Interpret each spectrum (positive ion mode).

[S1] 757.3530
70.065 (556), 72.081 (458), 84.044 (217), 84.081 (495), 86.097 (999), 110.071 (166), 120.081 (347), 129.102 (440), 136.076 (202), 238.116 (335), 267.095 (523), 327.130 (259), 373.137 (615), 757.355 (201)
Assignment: Small ions: 136.076 C8H10NO+, 129.102 C6H13N2O+, 120.081 C8H10N+, 110.071 C5H8N3+, 86.097 C5H12N+, 84.081 C5H10N+, 84.044 C4H6NO+, 72.081 C4H10N+, 70.065 C4H8N+. Often a marker: 136.076 (tyrosine immonium), 120.081 (phenylalanine immonium), 110.071 (histidine immonium); isomers are possible. Formula candidates: C39H53N2O13+ 0.10. It comes off at 245 s.

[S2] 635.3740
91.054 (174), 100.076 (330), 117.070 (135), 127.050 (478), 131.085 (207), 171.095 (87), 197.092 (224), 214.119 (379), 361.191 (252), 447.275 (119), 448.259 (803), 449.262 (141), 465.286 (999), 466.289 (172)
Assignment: [M+H]+ of C35H50N6O3S, probably CC(C)c1nc(CN(C)C(=O)NC(CCN2CCOCC2)C(=O)NC(CCC(N)Cc2ccccc2)Cc2ccccc2)cs1. Likely class: Carboxylic acids and derivatives. Estimated probability 0.75. It comes off at 245 s.
Possible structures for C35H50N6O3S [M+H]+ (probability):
CC(C)c1nc(CN(C)C(=O)NC(CCN2CCOCC2)C(=O)NC(CCC(N)Cc2ccccc2)Cc2ccccc2)cs1 0.75
none of these 0.25
Assigned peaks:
91.054: C7H7+ benzyl/tropylium
100.076: C5H10NO+ methylene-morpholinium
117.070: C9H9+
127.050: C5H7N2O2+
131.085: C10H11+
171.095: C8H15N2S+
197.092: C9H13N2O3+
214.119: C9H16N3O3+
361.191: C23H25N2O2+
447.275: C27H35N4O2+ (C8H16N2OS lost)
448.259: C27H34N3O3+ (C8H17N3S lost)
465.286: C27H37N4O3+ (C8H14N2S lost)

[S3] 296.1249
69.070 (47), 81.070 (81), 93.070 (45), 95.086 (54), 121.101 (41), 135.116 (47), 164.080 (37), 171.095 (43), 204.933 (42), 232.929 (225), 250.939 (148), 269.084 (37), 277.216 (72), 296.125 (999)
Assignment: Ion formula C16H19NNaO3+; adduct and structure open. This ion alone may not settle the call. It comes off at 246 s.

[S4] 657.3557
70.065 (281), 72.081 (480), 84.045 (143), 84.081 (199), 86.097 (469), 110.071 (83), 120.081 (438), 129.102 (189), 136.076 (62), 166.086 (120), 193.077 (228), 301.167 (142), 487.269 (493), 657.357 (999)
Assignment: [M+Na]+ of C35H50N6O3S; best candidate, uncertain: CC(C)c1nc(CN(C)C(=O)NC(CCN2CCOCC2)C(=O)NC(CCC(N)Cc2ccccc2)Cc2ccccc2)cs1. This ion alone may not settle the call. Estimated probability 0.69. It comes off at 247 s.
Assigned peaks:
70.065: C4H8N+
72.081: C4H10N+
84.045: C4H6NO+
84.081: C5H10N+
86.097: C5H12N+
110.071: C5H8N3+
120.081: C8H10N+
129.102: C6H13N2O+
136.076: C8H10NO+
166.086: C9H12NO2+
193.077: C8H14N2NaS+
657.357: C35H50N6NaO3S+ (precursor)

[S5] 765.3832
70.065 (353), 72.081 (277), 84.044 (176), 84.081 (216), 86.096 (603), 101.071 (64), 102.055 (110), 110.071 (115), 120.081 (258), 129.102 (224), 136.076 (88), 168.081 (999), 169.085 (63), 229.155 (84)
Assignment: Small ions: 136.076 C8H10NO+, 120.081 C8H10N+, 110.071 C5H8N3+, 102.055 C4H8NO2+, 101.071 C4H9N2O+, 86.096 C5H12N+, 84.081 C5H10N+, 84.044 C4H6NO+, 72.081 C4H10N+, 70.065 C4H8N+. Often a marker: 120.081 (phenylalanine immonium), 86.096 (leucine or isoleucine immonium), 84.081 (lysine or pipecolate immonium); isomers are possible. It comes off at 248 s.

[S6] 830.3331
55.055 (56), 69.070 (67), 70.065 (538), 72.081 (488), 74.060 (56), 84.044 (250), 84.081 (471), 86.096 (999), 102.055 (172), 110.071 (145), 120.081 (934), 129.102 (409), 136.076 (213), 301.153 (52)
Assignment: Ion C40H53N7NaO7S2+, likely [M+Na]+ of C40H53N7O7S2; structure open. Likely class: Carboxylic acids and derivatives. This ion alone may not settle the call. Estimated probability 0.83. It comes off at 250 s.
Assigned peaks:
55.055: C4H7+
69.070: C5H9+
70.065: C4H8N+
72.081: C4H10N+
74.060: C3H8NO+
84.044: C4H6NO+
84.081: C5H10N+
86.096: C5H12N+
102.055: C4H8NO2+
110.071: C5H8N3+
120.081: C8H10N+
129.102: C6H13N2O+
136.076: C8H10NO+

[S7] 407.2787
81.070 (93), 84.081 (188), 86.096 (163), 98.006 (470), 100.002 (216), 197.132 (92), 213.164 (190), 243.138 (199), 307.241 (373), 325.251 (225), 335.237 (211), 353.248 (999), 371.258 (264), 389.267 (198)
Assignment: Precursor loses H2O to 389.267, 2 H2O to 371.258, 3 H2O to 353.248. Small ions: 86.096 C5H12N+, 84.081 C5H10N+, 81.070 C6H9+. Often a marker: 86.096 (leucine or isoleucine immonium), 84.081 (lysine or pipecolate immonium); isomers are possible. It comes off at 250 s.

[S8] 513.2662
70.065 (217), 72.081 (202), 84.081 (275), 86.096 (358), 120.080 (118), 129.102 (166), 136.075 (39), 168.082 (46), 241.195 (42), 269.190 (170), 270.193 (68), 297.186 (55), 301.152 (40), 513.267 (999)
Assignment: Small ions: 129.102 C6H13N2O+, 120.080 C8H10N+, 86.096 C5H12N+, 84.081 C5H10N+, 72.081 C4H10N+, 70.065 C4H8N+. Often a marker: 120.080 (phenylalanine immonium), 86.096 (leucine or isoleucine immonium), 84.081 (lysine or pipecolate immonium); isomers are possible. Formula candidates: C22H37N6O8+ 0.13. It comes off at 250 s.

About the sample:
Organism: Homo sapiens
Instrument: Q Exactive
Preparation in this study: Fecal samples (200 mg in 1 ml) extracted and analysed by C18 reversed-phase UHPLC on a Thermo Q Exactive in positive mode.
Sample: treatment: stored in buffer; method: C18 RP UHPLC positive, Q Exactive; material: stool
Dataset: Neurogerm Core buffer-stored samples.
MassIVE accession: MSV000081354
